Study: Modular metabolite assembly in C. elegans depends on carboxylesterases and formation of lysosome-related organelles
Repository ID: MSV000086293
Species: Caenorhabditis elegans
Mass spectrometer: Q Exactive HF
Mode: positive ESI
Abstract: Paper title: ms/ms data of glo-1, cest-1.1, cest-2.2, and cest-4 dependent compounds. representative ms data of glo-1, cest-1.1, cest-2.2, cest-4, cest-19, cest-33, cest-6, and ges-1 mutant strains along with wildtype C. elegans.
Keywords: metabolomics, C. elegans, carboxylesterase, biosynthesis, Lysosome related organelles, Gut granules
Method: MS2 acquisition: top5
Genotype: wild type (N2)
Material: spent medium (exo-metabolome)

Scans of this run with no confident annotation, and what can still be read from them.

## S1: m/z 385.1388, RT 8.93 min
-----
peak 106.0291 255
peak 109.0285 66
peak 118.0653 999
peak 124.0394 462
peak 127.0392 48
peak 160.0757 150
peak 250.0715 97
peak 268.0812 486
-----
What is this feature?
Tentatively O=C(OCC1OC(n2ccc3ccccc32)C(O)C(O)C1O)c1cccnc1 or a related isomer (C20H20N2O6, [M+H]+).
Fragment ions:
- 106.0291: C6H4NO+
- 109.0285: C6H5O2+
- 118.0653: C8H8N+
- 124.0394: C6H6NO2+
- 127.0392: C6H7O3+
- 160.0757: C10H10NO+
- 250.0715: C12H12NO5+
Chance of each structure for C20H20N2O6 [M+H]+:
- O=C(OCC1OC(n2ccc3ccccc32)C(O)C(O)C1O)c1cccnc1 (39%)
- not listed (61%)

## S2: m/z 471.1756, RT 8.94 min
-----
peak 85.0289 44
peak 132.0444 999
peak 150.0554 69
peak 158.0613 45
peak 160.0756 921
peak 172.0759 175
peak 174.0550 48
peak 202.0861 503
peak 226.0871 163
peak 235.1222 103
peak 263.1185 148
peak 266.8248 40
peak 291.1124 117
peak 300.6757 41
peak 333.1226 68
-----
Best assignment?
Precursor loses C6H12O6 to 291.1124. Small ions: 132.0444 C8H6NO+. No confident formula. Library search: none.

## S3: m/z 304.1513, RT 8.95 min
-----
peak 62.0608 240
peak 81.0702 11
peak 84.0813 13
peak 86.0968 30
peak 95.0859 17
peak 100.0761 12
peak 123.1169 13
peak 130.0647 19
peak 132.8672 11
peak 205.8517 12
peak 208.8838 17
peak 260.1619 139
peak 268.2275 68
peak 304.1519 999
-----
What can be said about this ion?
Tentative composition C15H23NNaO4+.
Fragment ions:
- 62.0608: C2H8NO+
- 81.0702: C6H9+
- 84.0813: C5H10N+
- 86.0968: C5H12N+
- 95.0859: C7H11+
- 100.0761: C5H10NO+
- 123.1169: C9H15+
- 130.0647: C9H8N+
- 260.1619: C14H23NNaO2+
- 304.1519: precursor

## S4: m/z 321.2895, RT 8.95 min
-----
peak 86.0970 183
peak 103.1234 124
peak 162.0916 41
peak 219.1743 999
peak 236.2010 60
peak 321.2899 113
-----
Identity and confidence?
Ion C20H37N2O+, likely [M+H]+ of C20H36N2O; structure open. Likely class: Benzene and substituted derivatives.
Fragment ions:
- 86.0970: C5H12N+
- 103.1234: C5H15N2+
- 162.0916: C10H12NO+
- 219.1743: C15H23O+
- 236.2010: C15H26NO+
- 321.2899: precursor
Chance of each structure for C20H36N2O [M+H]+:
- CC(C)(C)c1cc(CNCCCCCN)cc(C(C)(C)C)c1O (in silico) (9%)
- CN(C)CCCNCc1cc(C(C)(C)C)c(O)c(C(C)(C)C)c1 (in silico) (6%)
- not listed (85%)

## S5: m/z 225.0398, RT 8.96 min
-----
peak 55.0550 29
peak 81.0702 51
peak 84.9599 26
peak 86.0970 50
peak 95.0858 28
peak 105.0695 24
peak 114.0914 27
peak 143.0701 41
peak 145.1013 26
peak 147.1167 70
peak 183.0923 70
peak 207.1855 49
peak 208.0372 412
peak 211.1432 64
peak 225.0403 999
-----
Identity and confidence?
No confident formula. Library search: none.

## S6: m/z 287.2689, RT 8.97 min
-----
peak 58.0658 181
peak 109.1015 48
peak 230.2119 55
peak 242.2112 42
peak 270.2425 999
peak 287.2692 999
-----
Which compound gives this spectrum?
Ion C16H35N2O2+, likely [M+H]+ of C16H34N2O2; structure open.

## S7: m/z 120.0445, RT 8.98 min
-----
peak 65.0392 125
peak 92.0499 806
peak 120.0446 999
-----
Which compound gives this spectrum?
Likely 2-Aminobenzoic acid, Nc1ccccc1C(=O)O or a close isomer (C7H7NO2, [M+H-H2O]+).
Fragment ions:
- 65.0392: C5H5+
- 92.0499: C6H6N+
- 120.0446: precursor
Chance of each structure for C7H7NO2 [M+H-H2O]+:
- 2-Aminobenzoic acid, Nc1ccccc1C(=O)O (47%)
- not listed (53%)

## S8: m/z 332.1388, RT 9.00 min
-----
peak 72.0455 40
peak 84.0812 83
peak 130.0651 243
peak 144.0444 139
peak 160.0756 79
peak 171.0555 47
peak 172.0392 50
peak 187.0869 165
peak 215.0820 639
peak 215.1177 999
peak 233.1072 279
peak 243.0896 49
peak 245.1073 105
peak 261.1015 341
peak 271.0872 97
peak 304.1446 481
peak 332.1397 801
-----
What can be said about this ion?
Precursor loses CO to 304.1446. Small ions: 144.0444 C9H6NO+, 130.0651 C9H8N+, 84.0812 C5H10N+. No confident formula. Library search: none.
